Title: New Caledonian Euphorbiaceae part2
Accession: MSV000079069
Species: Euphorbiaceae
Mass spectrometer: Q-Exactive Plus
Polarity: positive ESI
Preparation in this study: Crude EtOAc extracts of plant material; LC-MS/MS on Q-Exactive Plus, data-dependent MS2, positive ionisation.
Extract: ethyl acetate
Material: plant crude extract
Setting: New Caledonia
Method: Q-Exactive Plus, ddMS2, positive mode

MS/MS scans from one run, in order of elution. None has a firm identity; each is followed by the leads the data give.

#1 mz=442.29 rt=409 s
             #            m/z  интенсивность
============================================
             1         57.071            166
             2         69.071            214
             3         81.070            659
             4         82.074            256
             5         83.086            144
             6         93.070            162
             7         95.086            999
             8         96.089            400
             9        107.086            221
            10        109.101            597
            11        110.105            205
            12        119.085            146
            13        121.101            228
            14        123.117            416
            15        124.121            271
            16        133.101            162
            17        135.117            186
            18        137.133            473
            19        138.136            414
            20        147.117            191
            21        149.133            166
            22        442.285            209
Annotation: Low-mass fragments fit 149.133 C11H17+, 137.133 C10H17+, 123.117 C9H15+, 119.085 C9H11+, 109.101 C8H13+, 107.086 C8H11+, 95.086 C7H11+, 93.070 C7H9+, 83.086 C6H11+, 81.070 C6H9+, 69.071 C5H9+, 57.071 C4H9+. Formula: undetermined. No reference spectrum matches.

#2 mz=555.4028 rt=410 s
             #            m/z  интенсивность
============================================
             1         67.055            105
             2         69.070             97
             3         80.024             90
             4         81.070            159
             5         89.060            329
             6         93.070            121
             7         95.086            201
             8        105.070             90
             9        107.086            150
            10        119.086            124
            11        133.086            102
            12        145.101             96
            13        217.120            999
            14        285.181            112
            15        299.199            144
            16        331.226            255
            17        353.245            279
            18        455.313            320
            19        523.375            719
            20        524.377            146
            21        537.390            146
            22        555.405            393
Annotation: Low-mass fragments fit 145.101 C11H13+, 119.086 C9H11+, 107.086 C8H11+, 105.070 C8H9+, 95.086 C7H11+, 93.070 C7H9+, 89.060 C4H9O2+, 81.070 C6H9+, 69.070 C5H9+, 67.055 C5H7+. Formula: undetermined. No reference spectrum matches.

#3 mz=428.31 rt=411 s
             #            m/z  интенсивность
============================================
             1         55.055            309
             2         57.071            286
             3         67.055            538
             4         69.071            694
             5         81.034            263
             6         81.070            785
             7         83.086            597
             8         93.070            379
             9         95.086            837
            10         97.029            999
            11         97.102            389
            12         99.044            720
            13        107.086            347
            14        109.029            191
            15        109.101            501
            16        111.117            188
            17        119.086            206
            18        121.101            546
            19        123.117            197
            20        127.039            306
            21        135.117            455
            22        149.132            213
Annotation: Low-mass fragments fit 149.132 C11H17+, 127.039 C6H7O3+, 123.117 C9H15+, 119.086 C9H11+, 111.117 C8H15+, 109.101 C8H13+, 109.029 C6H5O2+, 107.086 C8H11+, 99.044 C5H7O2+, 97.102 C7H13+, 97.029 C5H5O2+, 95.086 C7H11+, 93.070 C7H9+, 83.086 C6H11+, 81.070 C6H9+, 81.034 C5H5O+, 69.071 C5H9+, 67.055 C5H7+, 57.071 C4H9+, 55.055 C4H7+. Formula: undetermined. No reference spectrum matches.

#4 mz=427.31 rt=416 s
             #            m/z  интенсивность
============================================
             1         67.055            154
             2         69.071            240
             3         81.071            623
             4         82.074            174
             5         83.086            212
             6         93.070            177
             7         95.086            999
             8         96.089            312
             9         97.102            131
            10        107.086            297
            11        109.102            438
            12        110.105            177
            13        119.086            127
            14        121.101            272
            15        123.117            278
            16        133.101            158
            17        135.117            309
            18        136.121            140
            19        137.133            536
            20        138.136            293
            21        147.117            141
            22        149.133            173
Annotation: Low-mass fragments fit 149.133 C11H17+, 137.133 C10H17+, 123.117 C9H15+, 119.086 C9H11+, 109.102 C8H13+, 107.086 C8H11+, 97.102 C7H13+, 95.086 C7H11+, 93.070 C7H9+, 83.086 C6H11+, 81.071 C6H9+, 69.071 C5H9+, 67.055 C5H7+. Formula: undetermined. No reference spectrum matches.

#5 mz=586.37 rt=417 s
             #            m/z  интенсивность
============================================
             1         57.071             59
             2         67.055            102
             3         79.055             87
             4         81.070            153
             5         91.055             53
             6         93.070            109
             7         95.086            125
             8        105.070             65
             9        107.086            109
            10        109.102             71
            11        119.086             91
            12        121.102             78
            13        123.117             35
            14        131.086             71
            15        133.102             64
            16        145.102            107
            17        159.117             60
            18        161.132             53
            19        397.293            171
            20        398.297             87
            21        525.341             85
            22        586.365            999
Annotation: Low-mass fragments fit 161.132 C12H17+, 159.117 C12H15+, 145.102 C11H13+, 131.086 C10H11+, 123.117 C9H15+, 119.086 C9H11+, 109.102 C8H13+, 107.086 C8H11+, 105.070 C8H9+, 95.086 C7H11+, 93.070 C7H9+, 91.055 C7H7+, 81.070 C6H9+, 79.055 C6H7+, 57.071 C4H9+. Formula: undetermined. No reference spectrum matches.

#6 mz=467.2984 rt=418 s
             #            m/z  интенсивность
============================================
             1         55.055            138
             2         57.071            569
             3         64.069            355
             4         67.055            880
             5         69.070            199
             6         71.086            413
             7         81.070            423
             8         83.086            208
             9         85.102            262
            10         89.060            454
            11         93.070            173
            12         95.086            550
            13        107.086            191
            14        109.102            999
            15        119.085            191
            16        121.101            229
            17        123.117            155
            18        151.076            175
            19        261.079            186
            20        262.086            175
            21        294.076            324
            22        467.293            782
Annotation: Low-mass fragments fit 123.117 C9H15+, 119.085 C9H11+, 109.102 C8H13+, 107.086 C8H11+, 95.086 C7H11+, 93.070 C7H9+, 89.060 C4H9O2+, 85.102 C6H13+, 83.086 C6H11+, 81.070 C6H9+, 71.086 C5H11+, 69.070 C5H9+, 67.055 C5H7+, 57.071 C4H9+, 55.055 C4H7+. Formula: undetermined. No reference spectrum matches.

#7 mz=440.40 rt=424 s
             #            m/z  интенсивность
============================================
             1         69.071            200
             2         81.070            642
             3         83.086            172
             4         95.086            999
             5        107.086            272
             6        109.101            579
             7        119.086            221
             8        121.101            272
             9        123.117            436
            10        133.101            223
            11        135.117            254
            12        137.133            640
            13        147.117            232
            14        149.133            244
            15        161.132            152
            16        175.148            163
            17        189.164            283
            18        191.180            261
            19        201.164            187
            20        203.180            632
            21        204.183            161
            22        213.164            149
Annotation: Low-mass fragments fit 161.132 C12H17+, 149.133 C11H17+, 137.133 C10H17+, 123.117 C9H15+, 119.086 C9H11+, 109.101 C8H13+, 107.086 C8H11+, 95.086 C7H11+, 83.086 C6H11+, 81.070 C6H9+, 69.071 C5H9+. Formula: undetermined. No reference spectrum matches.

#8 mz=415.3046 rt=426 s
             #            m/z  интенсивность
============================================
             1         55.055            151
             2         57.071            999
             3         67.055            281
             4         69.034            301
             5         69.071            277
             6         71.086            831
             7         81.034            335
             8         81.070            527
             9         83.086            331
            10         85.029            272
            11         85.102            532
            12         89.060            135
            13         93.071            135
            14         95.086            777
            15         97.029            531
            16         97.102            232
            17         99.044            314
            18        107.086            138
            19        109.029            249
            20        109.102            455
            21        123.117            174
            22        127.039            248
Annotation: Low-mass fragments fit 127.039 C6H7O3+, 123.117 C9H15+, 109.102 C8H13+, 109.029 C6H5O2+, 107.086 C8H11+, 99.044 C5H7O2+, 97.102 C7H13+, 97.029 C5H5O2+, 95.086 C7H11+, 93.071 C7H9+, 89.060 C4H9O2+, 85.102 C6H13+, 85.029 C4H5O2+, 83.086 C6H11+, 81.070 C6H9+, 81.034 C5H5O+, 71.086 C5H11+, 69.071 C5H9+, 69.034 C4H5O+, 67.055 C5H7+, 57.071 C4H9+, 55.055 C4H7+. Formula: undetermined. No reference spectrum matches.

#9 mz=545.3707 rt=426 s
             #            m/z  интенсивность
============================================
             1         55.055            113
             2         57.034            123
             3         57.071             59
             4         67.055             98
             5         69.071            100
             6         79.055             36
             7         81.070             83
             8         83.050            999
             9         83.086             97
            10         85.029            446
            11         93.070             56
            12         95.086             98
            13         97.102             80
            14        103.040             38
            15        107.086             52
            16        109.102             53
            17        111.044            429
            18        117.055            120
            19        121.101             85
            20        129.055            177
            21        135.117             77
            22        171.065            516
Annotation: Low-mass fragments fit 129.055 C6H9O3+, 117.055 C5H9O3+, 111.044 C6H7O2+, 109.102 C8H13+, 107.086 C8H11+, 97.102 C7H13+, 95.086 C7H11+, 93.070 C7H9+, 85.029 C4H5O2+, 83.086 C6H11+, 83.050 C5H7O+, 81.070 C6H9+, 69.071 C5H9+, 67.055 C5H7+, 57.071 C4H9+, 57.034 C3H5O+, 55.055 C4H7+. Formula: undetermined. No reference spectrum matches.

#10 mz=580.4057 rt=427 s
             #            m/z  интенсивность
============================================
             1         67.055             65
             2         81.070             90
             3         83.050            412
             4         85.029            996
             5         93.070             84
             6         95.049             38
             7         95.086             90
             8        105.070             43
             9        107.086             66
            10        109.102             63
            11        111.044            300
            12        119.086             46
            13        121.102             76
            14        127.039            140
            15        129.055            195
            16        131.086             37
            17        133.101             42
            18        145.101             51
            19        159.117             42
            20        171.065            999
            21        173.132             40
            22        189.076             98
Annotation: Low-mass fragments fit 145.101 C11H13+, 129.055 C6H9O3+, 127.039 C6H7O3+, 111.044 C6H7O2+, 109.102 C8H13+, 107.086 C8H11+, 95.086 C7H11+, 93.070 C7H9+, 85.029 C4H5O2+, 83.050 C5H7O+, 81.070 C6H9+, 67.055 C5H7+. Formula: undetermined. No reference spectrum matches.

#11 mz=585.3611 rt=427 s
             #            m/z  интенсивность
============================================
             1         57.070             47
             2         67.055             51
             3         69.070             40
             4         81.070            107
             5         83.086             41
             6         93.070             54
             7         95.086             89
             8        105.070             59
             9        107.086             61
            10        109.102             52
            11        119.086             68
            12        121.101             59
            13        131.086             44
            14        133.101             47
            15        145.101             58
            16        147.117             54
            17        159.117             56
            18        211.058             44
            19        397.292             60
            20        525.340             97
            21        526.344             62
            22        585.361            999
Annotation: Low-mass fragments fit 159.117 C12H15+, 145.101 C11H13+, 131.086 C10H11+, 119.086 C9H11+, 109.102 C8H13+, 107.086 C8H11+, 105.070 C8H9+, 95.086 C7H11+, 93.070 C7H9+, 83.086 C6H11+, 81.070 C6H9+, 69.070 C5H9+, 67.055 C5H7+, 57.070 C4H9+. Formula: undetermined. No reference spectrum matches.

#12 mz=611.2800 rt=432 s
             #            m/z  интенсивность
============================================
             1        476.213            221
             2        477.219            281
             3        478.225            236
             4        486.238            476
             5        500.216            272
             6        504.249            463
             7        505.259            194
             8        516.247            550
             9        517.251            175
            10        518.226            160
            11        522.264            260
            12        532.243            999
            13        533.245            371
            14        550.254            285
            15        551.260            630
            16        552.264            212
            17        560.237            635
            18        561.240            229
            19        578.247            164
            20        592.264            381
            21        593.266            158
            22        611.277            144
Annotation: Formula: undetermined. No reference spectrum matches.

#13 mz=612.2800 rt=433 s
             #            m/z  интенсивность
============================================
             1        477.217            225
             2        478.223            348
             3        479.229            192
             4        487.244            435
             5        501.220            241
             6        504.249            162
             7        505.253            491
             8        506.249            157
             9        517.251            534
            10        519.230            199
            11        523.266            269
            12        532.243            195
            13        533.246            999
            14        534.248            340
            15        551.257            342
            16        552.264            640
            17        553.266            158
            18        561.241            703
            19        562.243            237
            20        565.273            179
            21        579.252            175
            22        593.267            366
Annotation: Formula: undetermined. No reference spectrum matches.

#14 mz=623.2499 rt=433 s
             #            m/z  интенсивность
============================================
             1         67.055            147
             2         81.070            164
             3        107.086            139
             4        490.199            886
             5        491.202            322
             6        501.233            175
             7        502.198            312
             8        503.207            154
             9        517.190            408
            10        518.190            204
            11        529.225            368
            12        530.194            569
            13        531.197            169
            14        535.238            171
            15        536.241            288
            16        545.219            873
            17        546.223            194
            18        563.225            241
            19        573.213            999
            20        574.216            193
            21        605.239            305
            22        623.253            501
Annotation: Low-mass fragments fit 107.086 C8H11+, 81.070 C6H9+, 67.055 C5H7+. Formula: undetermined. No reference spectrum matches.

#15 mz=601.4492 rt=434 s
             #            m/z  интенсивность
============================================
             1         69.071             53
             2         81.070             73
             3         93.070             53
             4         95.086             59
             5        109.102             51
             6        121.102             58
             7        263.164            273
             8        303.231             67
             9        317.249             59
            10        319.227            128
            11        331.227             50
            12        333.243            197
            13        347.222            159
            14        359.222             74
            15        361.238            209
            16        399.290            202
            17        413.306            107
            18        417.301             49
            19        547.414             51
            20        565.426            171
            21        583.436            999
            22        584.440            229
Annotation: Low-mass fragments fit 109.102 C8H13+, 95.086 C7H11+, 93.070 C7H9+, 81.070 C6H9+, 69.071 C5H9+. Formula: undetermined. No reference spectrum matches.

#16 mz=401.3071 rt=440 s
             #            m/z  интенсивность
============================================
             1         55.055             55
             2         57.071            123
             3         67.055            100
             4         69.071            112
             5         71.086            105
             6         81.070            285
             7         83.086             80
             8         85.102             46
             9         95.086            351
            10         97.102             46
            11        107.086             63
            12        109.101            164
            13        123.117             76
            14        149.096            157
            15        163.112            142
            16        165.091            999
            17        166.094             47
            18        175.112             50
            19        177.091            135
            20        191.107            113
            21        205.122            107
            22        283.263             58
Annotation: Low-mass fragments fit 163.112 C11H15O+, 149.096 C10H13O+, 123.117 C9H15+, 109.101 C8H13+, 107.086 C8H11+, 95.086 C7H11+, 83.086 C6H11+, 81.070 C6H9+, 71.086 C5H11+, 69.071 C5H9+, 67.055 C5H7+, 57.071 C4H9+, 55.055 C4H7+. Formula: undetermined. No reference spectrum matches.

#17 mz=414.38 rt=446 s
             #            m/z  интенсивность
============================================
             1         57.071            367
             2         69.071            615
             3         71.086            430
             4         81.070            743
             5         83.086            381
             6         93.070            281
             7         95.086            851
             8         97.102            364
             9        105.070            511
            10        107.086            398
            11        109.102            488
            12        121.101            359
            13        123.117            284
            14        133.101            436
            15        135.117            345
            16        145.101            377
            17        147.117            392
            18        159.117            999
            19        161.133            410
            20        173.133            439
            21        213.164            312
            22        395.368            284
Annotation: Ion formula probably C29H49O+. What was isolated is the M+1 isotope of that ion. (p = 0.60)

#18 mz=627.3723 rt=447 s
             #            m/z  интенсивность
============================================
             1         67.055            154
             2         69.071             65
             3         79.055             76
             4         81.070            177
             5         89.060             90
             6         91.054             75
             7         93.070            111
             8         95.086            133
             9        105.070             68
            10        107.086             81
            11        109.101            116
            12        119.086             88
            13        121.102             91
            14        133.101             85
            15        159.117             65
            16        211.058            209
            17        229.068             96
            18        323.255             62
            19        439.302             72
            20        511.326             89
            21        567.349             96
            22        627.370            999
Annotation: Low-mass fragments fit 159.117 C12H15+, 119.086 C9H11+, 109.101 C8H13+, 107.086 C8H11+, 105.070 C8H9+, 95.086 C7H11+, 93.070 C7H9+, 91.054 C7H7+, 89.060 C4H9O2+, 81.070 C6H9+, 79.055 C6H7+, 69.071 C5H9+, 67.055 C5H7+. Formula: undetermined. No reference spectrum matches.

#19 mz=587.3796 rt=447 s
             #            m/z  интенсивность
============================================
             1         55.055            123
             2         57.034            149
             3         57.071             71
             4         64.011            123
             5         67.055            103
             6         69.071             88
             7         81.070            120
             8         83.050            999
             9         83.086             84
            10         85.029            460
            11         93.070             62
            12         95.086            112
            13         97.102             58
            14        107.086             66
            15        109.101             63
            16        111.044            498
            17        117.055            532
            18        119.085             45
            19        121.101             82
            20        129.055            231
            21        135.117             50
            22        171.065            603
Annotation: Low-mass fragments fit 129.055 C6H9O3+, 117.055 C5H9O3+, 111.044 C6H7O2+, 109.101 C8H13+, 107.086 C8H11+, 97.102 C7H13+, 95.086 C7H11+, 93.070 C7H9+, 85.029 C4H5O2+, 83.086 C6H11+, 83.050 C5H7O+, 81.070 C6H9+, 69.071 C5H9+, 67.055 C5H7+, 57.071 C4H9+, 57.034 C3H5O+, 55.055 C4H7+. Formula: undetermined. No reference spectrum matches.

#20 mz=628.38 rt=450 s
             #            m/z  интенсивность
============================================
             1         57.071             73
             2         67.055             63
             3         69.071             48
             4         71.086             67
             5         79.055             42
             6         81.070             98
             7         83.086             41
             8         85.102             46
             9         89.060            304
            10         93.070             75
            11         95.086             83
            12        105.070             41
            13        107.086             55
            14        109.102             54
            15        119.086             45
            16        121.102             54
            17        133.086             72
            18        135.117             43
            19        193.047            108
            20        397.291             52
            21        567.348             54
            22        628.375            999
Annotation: Low-mass fragments fit 119.086 C9H11+, 109.102 C8H13+, 107.086 C8H11+, 105.070 C8H9+, 95.086 C7H11+, 93.070 C7H9+, 89.060 C4H9O2+, 85.102 C6H13+, 83.086 C6H11+, 81.070 C6H9+, 79.055 C6H7+, 71.086 C5H11+, 69.071 C5H9+, 67.055 C5H7+, 57.071 C4H9+. Formula: undetermined. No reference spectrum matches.

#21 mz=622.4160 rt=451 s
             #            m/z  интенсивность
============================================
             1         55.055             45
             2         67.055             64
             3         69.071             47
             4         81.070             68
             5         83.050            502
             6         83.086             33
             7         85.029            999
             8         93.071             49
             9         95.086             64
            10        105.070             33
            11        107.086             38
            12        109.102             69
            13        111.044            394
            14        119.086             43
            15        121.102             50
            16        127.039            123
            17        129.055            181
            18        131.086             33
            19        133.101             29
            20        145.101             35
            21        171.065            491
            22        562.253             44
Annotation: Low-mass fragments fit 129.055 C6H9O3+, 127.039 C6H7O3+, 111.044 C6H7O2+, 109.102 C8H13+, 95.086 C7H11+, 85.029 C4H5O2+, 83.050 C5H7O+, 81.070 C6H9+, 67.055 C5H7+. Formula: undetermined. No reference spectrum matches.

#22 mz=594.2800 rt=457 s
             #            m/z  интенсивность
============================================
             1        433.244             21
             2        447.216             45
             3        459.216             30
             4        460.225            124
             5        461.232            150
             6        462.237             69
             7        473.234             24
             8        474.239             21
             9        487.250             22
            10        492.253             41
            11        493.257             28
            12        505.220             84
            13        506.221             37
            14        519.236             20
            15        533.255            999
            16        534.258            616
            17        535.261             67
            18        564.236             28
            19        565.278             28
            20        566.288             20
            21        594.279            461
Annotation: Formula: undetermined. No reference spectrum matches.
